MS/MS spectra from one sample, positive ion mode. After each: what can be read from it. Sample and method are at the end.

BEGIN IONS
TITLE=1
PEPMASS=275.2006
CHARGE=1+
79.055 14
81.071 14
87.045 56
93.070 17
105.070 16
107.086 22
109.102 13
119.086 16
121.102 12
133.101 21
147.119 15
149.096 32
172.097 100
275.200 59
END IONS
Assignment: Composition C18H27O2+; not identified further. It comes off at 5.2 min.
Fragment ions: 79.055 C6H7+ (loss of C12H20O2); 87.045 C4H7O2+ (loss of C14H20); 93.070 C7H9+ (loss of C11H18O2); 105.070 C8H9+ (loss of C10H18O2); 107.086 C8H11+ (loss of C10H16O2); 109.102 C8H13+ (loss of C10H14O2); 119.086 C9H11+ (loss of C9H16O2); 121.102 C9H13+ (loss of C9H14O2); 133.101 C10H13+ (loss of C8H14O2); 149.096 C10H13O+ (loss of C8H14O); 275.200 C18H27O2+ (precursor)

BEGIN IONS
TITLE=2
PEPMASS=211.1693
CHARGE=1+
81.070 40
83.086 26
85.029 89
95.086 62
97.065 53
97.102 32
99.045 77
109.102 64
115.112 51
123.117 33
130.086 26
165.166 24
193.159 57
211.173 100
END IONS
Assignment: Neutral losses: H2O to 193.159. Fragments with one fitting formula: 123.117 C9H15+, 115.112 C7H15O+, 109.102 C8H13+, 99.045 C5H7O2+, 97.102 C7H13+, 97.065 C6H9O+, 95.086 C7H11+, 85.029 C4H5O2+, 83.086 C6H11+, 81.070 C6H9+. It comes off at 5.1 min.

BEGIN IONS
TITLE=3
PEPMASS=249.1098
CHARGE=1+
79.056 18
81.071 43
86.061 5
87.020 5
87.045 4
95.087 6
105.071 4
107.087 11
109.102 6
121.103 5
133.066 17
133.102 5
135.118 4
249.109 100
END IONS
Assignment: Best ion formula, uncertain: C12H18NaO4+. It comes off at 5.0 min.
Fragment ions: 81.071 C6H9+ (loss of C6H9NaO4); 87.045 C4H7O2+ (loss of C8H11NaO2); 95.087 C7H11+ (loss of C5H7NaO4); 105.071 C8H9+ (loss of C4H9NaO4); 107.087 C8H11+ (loss of C4H7NaO4); 109.102 C8H13+ (loss of C4H5NaO4); 133.102 C10H13+ (loss of C2H5NaO4); 135.118 C10H15+ (loss of C2H3NaO4); 249.109 C12H18NaO4+ (precursor)

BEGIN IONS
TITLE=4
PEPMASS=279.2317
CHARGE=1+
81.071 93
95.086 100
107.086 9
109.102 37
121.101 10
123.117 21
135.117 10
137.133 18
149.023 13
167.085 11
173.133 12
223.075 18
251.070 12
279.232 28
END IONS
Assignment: Probably FA 18:3, C18H30O2, as [M+H]+. It comes off at 5.2 min.
Fragment ions: 81.071 C6H9+ (loss of C12H22O2); 95.086 C7H11+ (loss of C11H20O2); 107.086 C8H11+ (loss of C10H20O2); 109.102 C8H13+ (loss of C10H18O2); 121.101 C9H13+ (loss of C9H18O2); 123.117 C9H15+ (loss of C9H16O2); 135.117 C10H15+ (loss of C8H16O2); 137.133 C10H17+ (loss of C8H14O2); 279.232 C18H31O2+ (precursor)

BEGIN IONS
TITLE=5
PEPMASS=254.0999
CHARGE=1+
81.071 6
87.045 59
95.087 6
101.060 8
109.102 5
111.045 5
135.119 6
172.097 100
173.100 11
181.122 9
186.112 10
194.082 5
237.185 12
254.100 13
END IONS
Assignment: Tentatively 2-[acetyl(2-acetyloxyethyl)amino]ethyl acetate, CC(=O)OCCN(CCOC(C)=O)C(C)=O (C10H17NO5, [M+Na]+). It comes off at 5.0 min.
Fragment ions: 81.071 C6H9+ (loss of C4H8NNaO5); 87.045 C4H7O2+ (loss of C6H10NNaO3); 101.060 C5H9O2+ (loss of C5H8NNaO3); 109.102 C8H13+ (loss of C2H4NNaO5); 111.045 C6H7O2+ (loss of C4H10NNaO3); 172.097 C8H14NO3+ (loss of C2H3NaO2); 186.112 C9H16NO3+ (loss of CHNaO2); 194.082 C10H12NO3+ (loss of H5NaO2); 254.100 C10H17NNaO5+ (precursor)
Candidates for C10H17NO5 [M+Na]+, with the chance of each: 2-[acetyl(2-acetyloxyethyl)amino]ethyl acetate, CC(=O)OCCN(CCOC(C)=O)C(C)=O 0.61; other 0.39

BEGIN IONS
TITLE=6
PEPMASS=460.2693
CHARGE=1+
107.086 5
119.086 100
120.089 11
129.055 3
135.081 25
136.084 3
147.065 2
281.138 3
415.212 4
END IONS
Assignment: Likely formula C26H34O6 ([M+NH4]+, ion C26H38NO6+). A better scan would help confirm this. It comes off at 4.9 min.
Fragment ions: 107.086 C8H11+; 119.086 C9H11+; 135.081 C9H11O+; 415.212 C24H31O6+ (loss of C2H7N)

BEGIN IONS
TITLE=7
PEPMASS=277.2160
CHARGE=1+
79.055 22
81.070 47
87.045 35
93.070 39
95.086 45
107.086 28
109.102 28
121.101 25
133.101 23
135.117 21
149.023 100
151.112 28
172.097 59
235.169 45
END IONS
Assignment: Neutral losses: C3H6 to 235.169. Fragments with one fitting formula: 135.117 C10H15+, 133.101 C10H13+, 121.101 C9H13+, 109.102 C8H13+, 107.086 C8H11+, 95.086 C7H11+, 93.070 C7H9+, 87.045 C4H7O2+, 81.070 C6H9+, 79.055 C6H7+. It comes off at 5.3 min.

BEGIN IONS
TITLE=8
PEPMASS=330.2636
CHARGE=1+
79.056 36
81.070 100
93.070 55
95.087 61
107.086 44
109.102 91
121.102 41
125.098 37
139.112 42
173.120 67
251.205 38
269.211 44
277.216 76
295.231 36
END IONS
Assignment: Composition C18H36NO4+; not identified further. A better scan would help confirm this. It comes off at 4.9 min.
Fragment ions: 81.070 C6H9+; 93.070 C7H9+; 107.086 C8H11+; 109.102 C8H13+; 121.102 C9H13+; 139.112 C9H15O+ (loss of C9H21NO3); 173.120 C12H15N+•; 269.211 C16H29O3+ (loss of C2H7NO); 277.216 C18H29O2+ (loss of 2 H2O + NH3)

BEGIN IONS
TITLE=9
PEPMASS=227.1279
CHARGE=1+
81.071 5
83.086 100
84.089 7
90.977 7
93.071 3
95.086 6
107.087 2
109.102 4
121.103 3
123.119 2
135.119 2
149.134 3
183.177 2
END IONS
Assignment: Likely formula C12H18O4 ([M+H]+, ion C12H19O4+). A better scan would help confirm this. It comes off at 5.0 min.
Fragment ions: 81.071 C6H9+ (loss of C6H10O4); 83.086 C6H11+ (loss of C6H8O4); 95.086 C7H11+ (loss of C5H8O4)

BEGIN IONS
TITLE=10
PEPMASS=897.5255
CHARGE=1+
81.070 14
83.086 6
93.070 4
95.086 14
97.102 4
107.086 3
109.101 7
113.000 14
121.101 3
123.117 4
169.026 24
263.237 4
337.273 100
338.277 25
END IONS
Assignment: Likely formula C22H41O7P ([2M+H]+, ion C44H83O14P2+). Class: Glycerophospholipids. Another ion of the same compound would help confirm this. It comes off at 5.3 min.
Fragment ions: 81.070 C6H9+; 83.086 C6H11+; 93.070 C7H9+; 95.086 C7H11+; 97.102 C7H13+; 109.101 C8H13+; 113.000 CH6O4P+; 123.117 C9H15+; 169.026 C4H10O5P+; 263.237 C18H31O+; 337.273 C21H37O3+

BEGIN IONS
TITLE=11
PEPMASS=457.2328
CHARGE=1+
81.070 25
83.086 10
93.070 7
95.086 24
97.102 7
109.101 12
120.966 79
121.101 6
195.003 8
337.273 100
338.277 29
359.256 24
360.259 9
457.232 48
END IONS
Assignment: Tentatively the lipid LPA 18:2 (C21H39O7P, [M+Na]+). It comes off at 5.3 min.
Fragment ions: 81.070 C6H9+; 83.086 C6H11+; 93.070 C7H9+; 95.086 C7H11+; 97.102 C7H13+; 109.101 C8H13+; 121.101 C9H13+; 195.003 C3H9NaO6P+; 337.273 C19H38NaO3+ (loss of C2HO4P); 359.256 C21H36NaO3+ (loss of H3PO4); 457.232 C21H39NaO7P+ (precursor)

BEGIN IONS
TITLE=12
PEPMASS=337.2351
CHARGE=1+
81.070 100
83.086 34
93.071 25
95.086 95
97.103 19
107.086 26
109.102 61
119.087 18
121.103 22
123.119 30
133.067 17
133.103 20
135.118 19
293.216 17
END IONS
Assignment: Fragments with one fitting formula: 109.102 C8H13+, 107.086 C8H11+, 95.086 C7H11+, 83.086 C6H11+, 81.070 C6H9+. It comes off at 5.1 min.

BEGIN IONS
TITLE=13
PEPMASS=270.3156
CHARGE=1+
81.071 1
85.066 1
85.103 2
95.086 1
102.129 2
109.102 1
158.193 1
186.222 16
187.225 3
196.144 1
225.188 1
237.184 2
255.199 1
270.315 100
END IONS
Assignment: Composition C18H40N+; not identified further. Class: Organonitrogen compounds. A better scan would help confirm this. It comes off at 5.0 min.
Fragment ions: 186.222 C12H28N+ (loss of C6H12); 270.315 C18H40N+ (precursor)

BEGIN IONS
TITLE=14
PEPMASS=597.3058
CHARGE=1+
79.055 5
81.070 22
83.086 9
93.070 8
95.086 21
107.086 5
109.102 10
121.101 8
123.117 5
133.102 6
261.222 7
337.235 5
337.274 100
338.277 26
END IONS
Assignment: Tentatively the lipid LPI 18:2 (C27H49O12P, [M+H]+). It comes off at 4.9 min.
Fragment ions: 79.055 C6H7+; 81.070 C6H9+; 83.086 C6H11+; 93.070 C7H9+; 95.086 C7H11+; 107.086 C8H11+; 109.102 C8H13+; 121.101 C9H13+; 123.117 C9H15+; 133.102 C10H13+; 261.222 C18H29O+; 337.274 C21H37O3+

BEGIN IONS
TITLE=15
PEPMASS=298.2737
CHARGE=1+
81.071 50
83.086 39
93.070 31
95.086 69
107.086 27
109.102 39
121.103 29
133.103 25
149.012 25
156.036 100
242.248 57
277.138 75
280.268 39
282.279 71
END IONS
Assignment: Composition C18H36NO2+; not identified further. A better scan would help confirm this. Some main peaks are unassigned, so the spectrum may be mixed. It comes off at 5.1 min.

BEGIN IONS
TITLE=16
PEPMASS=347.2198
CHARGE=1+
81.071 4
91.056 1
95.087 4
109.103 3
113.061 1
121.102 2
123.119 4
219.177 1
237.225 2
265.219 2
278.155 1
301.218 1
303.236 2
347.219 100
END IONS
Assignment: Best ion formula, uncertain: C19H32NaO4+. A better scan would help confirm this. It comes off at 5.2 min.

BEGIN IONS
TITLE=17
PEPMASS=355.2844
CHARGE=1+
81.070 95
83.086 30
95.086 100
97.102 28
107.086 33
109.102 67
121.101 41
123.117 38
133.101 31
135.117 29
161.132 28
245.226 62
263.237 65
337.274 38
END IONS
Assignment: Likely formula C21H38O4 ([M+H]+, ion C21H39O4+). It comes off at 5.2 min.
Fragment ions: 81.070 C6H9+; 83.086 C6H11+; 95.086 C7H11+; 97.102 C7H13+; 107.086 C8H11+; 109.102 C8H13+; 121.101 C9H13+; 123.117 C9H15+; 133.101 C10H13+; 135.117 C10H15+; 161.132 C12H17+ (loss of C9H22O4); 245.226 C18H29+ (loss of C3H10O4); 263.237 C18H31O+ (loss of C3H8O3); 337.274 C21H37O3+ (loss of H2O)

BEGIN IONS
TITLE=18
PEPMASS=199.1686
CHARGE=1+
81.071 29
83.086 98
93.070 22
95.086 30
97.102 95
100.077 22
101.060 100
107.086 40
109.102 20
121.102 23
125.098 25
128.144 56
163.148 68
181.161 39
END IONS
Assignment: Likely formula C12H22O2 ([M+H]+, ion C12H23O2+). It comes off at 5.2 min.
Fragment ions: 81.071 C6H9+ (loss of C6H14O2); 83.086 C6H11+ (loss of C6H12O2); 93.070 C7H9+ (loss of C5H14O2); 95.086 C7H11+ (loss of C5H12O2); 97.102 C7H13+ (loss of C5H10O2); 101.060 C5H9O2+ (loss of C7H14); 107.086 C8H11+ (loss of C4H12O2); 109.102 C8H13+ (loss of C4H10O2); 121.102 C9H13+ (loss of C3H10O2); 163.148 C12H19+ (loss of 2 H2O)

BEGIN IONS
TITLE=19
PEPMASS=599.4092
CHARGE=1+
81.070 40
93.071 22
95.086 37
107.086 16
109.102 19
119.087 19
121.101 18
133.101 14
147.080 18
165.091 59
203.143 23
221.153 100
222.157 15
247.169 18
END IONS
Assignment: Best ion formula, uncertain: C40H55O4+. It comes off at 5.3 min.
Fragment ions: 81.070 C6H9+; 95.086 C7H11+; 107.086 C8H11+; 109.102 C8H13+; 121.101 C9H13+; 133.101 C10H13+; 147.080 C10H11O+; 165.091 C10H13O2+; 203.143 C14H19O+; 221.153 C14H21O2+; 247.169 C16H23O2+

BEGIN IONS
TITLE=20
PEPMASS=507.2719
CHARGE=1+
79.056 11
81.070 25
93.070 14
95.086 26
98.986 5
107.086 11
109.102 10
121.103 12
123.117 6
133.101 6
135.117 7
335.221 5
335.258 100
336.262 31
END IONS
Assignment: Probably LPG 18:3, C24H43O9P, as [M+H]+. It comes off at 5.0 min.
Fragment ions: 81.070 C6H9+; 93.070 C7H9+; 95.086 C7H11+; 107.086 C8H11+; 109.102 C8H13+; 123.117 C9H15+; 133.101 C10H13+; 135.117 C10H15+; 335.258 C21H35O3+ (loss of C3H9O6P)

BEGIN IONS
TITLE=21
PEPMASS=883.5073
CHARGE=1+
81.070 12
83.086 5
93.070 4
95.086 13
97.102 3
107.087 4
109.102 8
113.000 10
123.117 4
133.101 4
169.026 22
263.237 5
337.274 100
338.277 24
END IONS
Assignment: Best ion formula, uncertain: C46H75O16+. A better scan would help confirm this. It comes off at 5.3 min.
Fragment ions: 81.070 C6H9+; 83.086 C6H11+; 95.086 C7H11+; 109.102 C8H13+; 263.237 C18H31O+; 337.274 C21H37O3+

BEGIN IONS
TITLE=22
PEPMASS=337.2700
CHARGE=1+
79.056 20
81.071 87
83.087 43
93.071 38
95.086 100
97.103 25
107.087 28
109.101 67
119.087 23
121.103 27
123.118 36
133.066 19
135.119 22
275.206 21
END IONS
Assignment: Fragments with one fitting formula: 109.101 C8H13+, 95.086 C7H11+, 81.071 C6H9+. It comes off at 5.0 min.

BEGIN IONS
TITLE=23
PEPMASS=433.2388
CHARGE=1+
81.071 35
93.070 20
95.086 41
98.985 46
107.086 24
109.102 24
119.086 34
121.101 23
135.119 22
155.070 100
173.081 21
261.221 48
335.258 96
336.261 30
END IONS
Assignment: Fragments with one fitting formula: 121.101 C9H13+, 119.086 C9H11+, 109.102 C8H13+, 107.086 C8H11+, 95.086 C7H11+, 93.070 C7H9+, 81.071 C6H9+. It comes off at 5.1 min.

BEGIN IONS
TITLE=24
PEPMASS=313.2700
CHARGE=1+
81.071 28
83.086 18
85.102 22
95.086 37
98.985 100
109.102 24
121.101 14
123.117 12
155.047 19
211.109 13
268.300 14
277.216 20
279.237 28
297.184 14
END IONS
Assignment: Fragments with one fitting formula: 109.102 C8H13+, 95.086 C7H11+, 85.102 C6H13+, 83.086 C6H11+, 81.071 C6H9+. It comes off at 5.2 min.

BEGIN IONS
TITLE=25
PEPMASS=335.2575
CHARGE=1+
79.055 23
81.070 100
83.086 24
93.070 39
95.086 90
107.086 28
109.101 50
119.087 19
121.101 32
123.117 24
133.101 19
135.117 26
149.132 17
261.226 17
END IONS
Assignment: Ranked ion formulas (unconfirmed): C21H35O3+, score 0.83. If C21H35O3+: assigned ions: 149.132 C11H17+, 135.117 C10H15+, 133.101 C10H13+, 123.117 C9H15+, 121.101 C9H13+, 109.101 C8H13+, 107.086 C8H11+, 95.086 C7H11+, 93.070 C7H9+, 83.086 C6H11+, 81.070 C6H9+, 79.055 C6H7+. It comes off at 5.1 min.

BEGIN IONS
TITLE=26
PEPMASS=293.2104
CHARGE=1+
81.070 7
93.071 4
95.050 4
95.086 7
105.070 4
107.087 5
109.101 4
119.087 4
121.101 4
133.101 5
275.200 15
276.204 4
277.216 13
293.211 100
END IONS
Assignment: Composition C18H29O3+; not identified further. It comes off at 5.1 min.

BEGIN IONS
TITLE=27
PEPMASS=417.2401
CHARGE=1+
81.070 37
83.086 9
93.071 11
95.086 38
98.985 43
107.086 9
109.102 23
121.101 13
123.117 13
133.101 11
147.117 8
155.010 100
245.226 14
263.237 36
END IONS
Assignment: Best ion formula, uncertain: C21H38O6P+. It comes off at 5.3 min.
Fragment ions: 81.070 C6H9+; 83.086 C6H11+; 95.086 C7H11+; 98.985 H4O4P+; 107.086 C8H11+; 109.102 C8H13+; 121.101 C9H13+; 123.117 C9H15+; 133.101 C10H13+; 147.117 C11H15+; 155.010 C3H8O5P+; 245.226 C18H29+ (loss of C3H9O6P); 263.237 C18H31O+ (loss of C3H7O5P)
Candidates for C21H37O6P [M+H]+, with the chance of each: CPA(18:2(9Z,12Z)/0:0), CCCCCC=CCC=CCCCCCCCC(=O)OCC1COP(=O)(O)O1 0.43; other 0.57

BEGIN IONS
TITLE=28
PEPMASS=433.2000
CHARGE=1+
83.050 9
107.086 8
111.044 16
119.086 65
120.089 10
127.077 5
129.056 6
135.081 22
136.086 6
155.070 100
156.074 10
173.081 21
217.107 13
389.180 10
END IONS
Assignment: Fragments with one fitting formula: 119.086 C9H11+, 111.044 C6H7O2+, 107.086 C8H11+, 83.050 C5H7O+. It comes off at 5.0 min.

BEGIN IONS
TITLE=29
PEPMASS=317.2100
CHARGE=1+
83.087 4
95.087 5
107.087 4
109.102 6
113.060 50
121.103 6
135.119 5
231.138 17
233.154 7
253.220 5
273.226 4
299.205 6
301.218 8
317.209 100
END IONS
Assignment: Best ion formula, uncertain: C18H30NaO3+. A better scan would help confirm this. It comes off at 5.3 min.
Fragment ions: 83.087 C6H11+; 109.102 C8H13+; 113.060 C6H9O2+; 233.154 C15H21O2+ (loss of C3H9NaO); 317.209 C18H30NaO3+ (precursor)

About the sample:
Source: Zea mays
Instrument: Q-Exactive
Method: Q-Exactive LC-MS/MS
Health: healthy
Title: 3D-Maize I
Keywords: Maize, Metabolomics, LC-MS/MS
